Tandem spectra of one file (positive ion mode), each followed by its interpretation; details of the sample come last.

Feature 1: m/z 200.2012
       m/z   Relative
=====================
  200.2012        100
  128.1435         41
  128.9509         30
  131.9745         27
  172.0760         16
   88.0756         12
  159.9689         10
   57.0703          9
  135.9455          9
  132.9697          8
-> Best ion formula, uncertain: C12H26NO+. Retention 310 s.

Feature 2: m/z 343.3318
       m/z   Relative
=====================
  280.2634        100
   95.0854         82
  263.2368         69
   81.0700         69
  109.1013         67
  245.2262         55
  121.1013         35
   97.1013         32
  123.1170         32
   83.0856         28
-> Tentative formulas, best first: C20H43N2O2+, score 0.52. The first would be C20H42N2O2 as [M+H]+. Under C20H43N2O2+: assigned ions: 280.2634 C18H34NO+, 123.1170 C9H15+, 121.1013 C9H13+, 109.1013 C8H13+, 97.1013 C7H13+, 95.0854 C7H11+, 83.0856 C6H11+, 81.0700 C6H9+. Retention 312 s.

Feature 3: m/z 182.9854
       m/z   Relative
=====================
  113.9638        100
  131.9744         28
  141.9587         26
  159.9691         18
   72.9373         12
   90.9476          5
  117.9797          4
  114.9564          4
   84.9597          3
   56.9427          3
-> Reads as inorganic or metal-containing ion. Retention 313 s.

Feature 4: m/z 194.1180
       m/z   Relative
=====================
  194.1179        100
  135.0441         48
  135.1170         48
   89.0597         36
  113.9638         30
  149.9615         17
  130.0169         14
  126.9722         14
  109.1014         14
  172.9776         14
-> Best ion formula, uncertain: C11H16NO2+. Retention 314 s.
Peak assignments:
194.1179 C11H16NO2+ (precursor)
135.1170 C10H15+
135.0441 C8H7O2+
109.1014 C8H13+
Ranked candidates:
(4-carboxyphenyl)methyl-trimethylazanium, C[N+](C)(C)Cc1ccc(C(=O)O)cc1 as [M]+ (14%)
1,3-Benzodioxolylbutanamine, CCC(N)Cc1ccc2c(c1)OCO2 as [M+H]+ (8%)
something else (78%)

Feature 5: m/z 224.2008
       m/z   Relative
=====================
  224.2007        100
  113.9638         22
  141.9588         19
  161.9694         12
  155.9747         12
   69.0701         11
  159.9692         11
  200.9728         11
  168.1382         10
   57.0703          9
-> Composition C14H26NO+; not identified further. Retention 314 s.

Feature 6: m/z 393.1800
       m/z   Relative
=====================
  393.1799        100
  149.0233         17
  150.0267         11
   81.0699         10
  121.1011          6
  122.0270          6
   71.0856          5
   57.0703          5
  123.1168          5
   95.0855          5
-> Best ion formula, uncertain: C19H31NaO5P+. This ion alone may not settle the call. Retention 315 s.

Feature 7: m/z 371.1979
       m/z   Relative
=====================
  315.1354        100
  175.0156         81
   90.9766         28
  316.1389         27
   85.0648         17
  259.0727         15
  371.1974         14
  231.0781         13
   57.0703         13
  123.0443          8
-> Best ion formula, uncertain: C19H32O5P+. This ion alone may not settle the call. Retention 315 s.
Peak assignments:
371.1974 C19H32O5P+ (precursor)
315.1354 C15H24O5P+
259.0727 C11H16O5P+
231.0781 C10H16O4P+
175.0156 C6H8O4P+
123.0443 C7H7O2+
85.0648 C5H9O+
57.0703 C4H9+

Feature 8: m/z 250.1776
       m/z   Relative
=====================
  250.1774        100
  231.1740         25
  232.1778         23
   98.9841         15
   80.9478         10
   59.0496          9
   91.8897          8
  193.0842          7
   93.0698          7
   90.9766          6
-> Composition C13H25NNaO2+; not identified further. This ion alone may not settle the call. Retention 317 s.

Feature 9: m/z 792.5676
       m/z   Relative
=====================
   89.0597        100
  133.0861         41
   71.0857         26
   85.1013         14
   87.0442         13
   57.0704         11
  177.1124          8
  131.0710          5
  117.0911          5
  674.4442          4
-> [M+NH4]+ of C38H78O15; probably CCCCCCCCCCOCCOCCOCCOCCOCCOCCOCCOCCOCCOCCOCCOCCOCCOCCO or a near isomer. Class: Organooxygen compounds. Retention 317 s.
Peak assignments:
177.1124 C8H17O4+
133.0861 C6H13O3+
131.0710 C6H11O3+
117.0911 C6H13O2+
89.0597 C4H9O2+
87.0442 C4H7O2+
85.1013 C6H13+
71.0857 C5H11+
57.0704 C4H9+
Ranked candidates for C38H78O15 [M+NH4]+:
CCCCCCCCCCOCCOCCOCCOCCOCCOCCOCCOCCOCCOCCOCCOCCOCCOCCO (70%)
something else (30%)

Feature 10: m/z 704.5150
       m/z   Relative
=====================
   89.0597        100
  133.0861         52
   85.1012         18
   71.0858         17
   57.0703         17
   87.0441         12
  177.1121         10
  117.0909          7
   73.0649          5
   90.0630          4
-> [M+NH4]+ of C34H70O13; a weak lead is CCCCCCCCCCOCCOCCOCCOCCOCCOCCOCCOCCOCCOCCOCCOCCO or something close to it. Class: Organooxygen compounds. Retention 318 s.
Peak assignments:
177.1121 C8H17O4+
133.0861 C6H13O3+
117.0909 C6H13O2+
89.0597 C4H9O2+
87.0441 C4H7O2+
85.1012 C6H13+
73.0649 C4H9O+
71.0858 C5H11+
57.0703 C4H9+
Ranked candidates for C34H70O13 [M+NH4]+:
CCCCCCCCCCOCCOCCOCCOCCOCCOCCOCCOCCOCCOCCOCCOCCO (58%)
something else (42%)

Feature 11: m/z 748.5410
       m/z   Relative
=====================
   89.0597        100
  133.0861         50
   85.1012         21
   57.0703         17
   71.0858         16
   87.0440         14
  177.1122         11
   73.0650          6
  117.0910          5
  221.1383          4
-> [M+NH4]+ of C36H74O14; a weak lead is CCCCCCCCCCOCCOCCOCCOCCOCCOCCOCCOCCOCCOCCOCCOCCOCCO or something close to it. Class: Organooxygen compounds. Retention 318 s.
Peak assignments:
177.1122 C8H17O4+
133.0861 C6H13O3+
117.0910 C6H13O2+
89.0597 C4H9O2+
87.0440 C4H7O2+
85.1012 C6H13+
73.0650 C4H9O+
71.0858 C5H11+
57.0703 C4H9+
Ranked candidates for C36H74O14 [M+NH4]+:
CCCCCCCCCCOCCOCCOCCOCCOCCOCCOCCOCCOCCOCCOCCOCCOCCO (60%)
something else (40%)

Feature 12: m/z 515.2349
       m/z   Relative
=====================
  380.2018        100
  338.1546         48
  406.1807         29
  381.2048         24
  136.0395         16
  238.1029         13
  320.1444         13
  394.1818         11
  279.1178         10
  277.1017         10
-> Likely formula C31H31FN2O4 ([M+H]+, ion C31H32FN2O4+). Retention 318 s.
Peak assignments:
394.1818 C24H25FNO3+
238.1029 C16H13FN+
136.0395 C7H6NO2+
Ranked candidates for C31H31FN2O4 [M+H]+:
CC(C)c1c(C(=O)Nc2ccc(O)cc2)c(-c2ccccc2)c(-c2ccc(F)cc2)n1CCCCC(=O)O (in silico) (16%)
something else (84%)

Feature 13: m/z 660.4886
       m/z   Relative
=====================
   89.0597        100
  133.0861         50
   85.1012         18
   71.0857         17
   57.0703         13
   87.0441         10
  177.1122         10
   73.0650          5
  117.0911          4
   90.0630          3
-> [M+NH4]+ of C32H66O12; a weak lead is CCCCCCCCCCOCCOCCOCCOCCOCCOCCOCCOCCOCCOCCOCCO or something close to it. Class: Organooxygen compounds. Retention 319 s.
Peak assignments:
177.1122 C8H17O4+
133.0861 C6H13O3+
117.0911 C6H13O2+
89.0597 C4H9O2+
87.0441 C4H7O2+
85.1012 C6H13+
73.0650 C4H9O+
71.0857 C5H11+
57.0703 C4H9+
Ranked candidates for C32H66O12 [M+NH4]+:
CCCCCCCCCCOCCOCCOCCOCCOCCOCCOCCOCCOCCOCCOCCO (61%)
something else (39%)

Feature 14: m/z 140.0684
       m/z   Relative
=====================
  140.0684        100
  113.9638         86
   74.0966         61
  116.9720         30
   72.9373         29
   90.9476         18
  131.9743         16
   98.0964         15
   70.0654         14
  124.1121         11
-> By mass alone: 70.0654 C4H8N+. Retention 320 s.

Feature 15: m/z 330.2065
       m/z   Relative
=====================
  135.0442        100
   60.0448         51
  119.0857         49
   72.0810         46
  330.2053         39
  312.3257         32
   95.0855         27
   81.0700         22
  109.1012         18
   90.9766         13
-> [M+H]+ of C20H27NO3; a weak lead is Piperamide-C9:1, O=C(CCCCCCC=Cc1ccc2c(c1)OCO2)N1CCCC1 or something close to it. Class: Benzodioxoles. Retention 320 s.
Peak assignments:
330.2053 C20H28NO3+ (precursor)
135.0442 C8H7O2+
119.0857 C9H11+
109.1012 C8H13+
95.0855 C7H11+
81.0700 C6H9+
72.0810 C4H10N+
60.0448 C2H6NO+
Ranked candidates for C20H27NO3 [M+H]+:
Piperamide-C9:1, O=C(CCCCCCC=Cc1ccc2c(c1)OCO2)N1CCCC1 (40%)
Retrofractamide C, CC(C)CNC(=O)C=CCCCCC=Cc1ccc2c(c1)OCO2 (4%)
something else (56%)

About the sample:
Source: Homo sapiens
MS platform: Q Exactive
Study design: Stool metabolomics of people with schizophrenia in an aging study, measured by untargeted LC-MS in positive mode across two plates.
Clinical group: schizophrenia
Method: positive mode, Q Exactive
Material: stool
Data set: Schizophrenia and aging study
Accession: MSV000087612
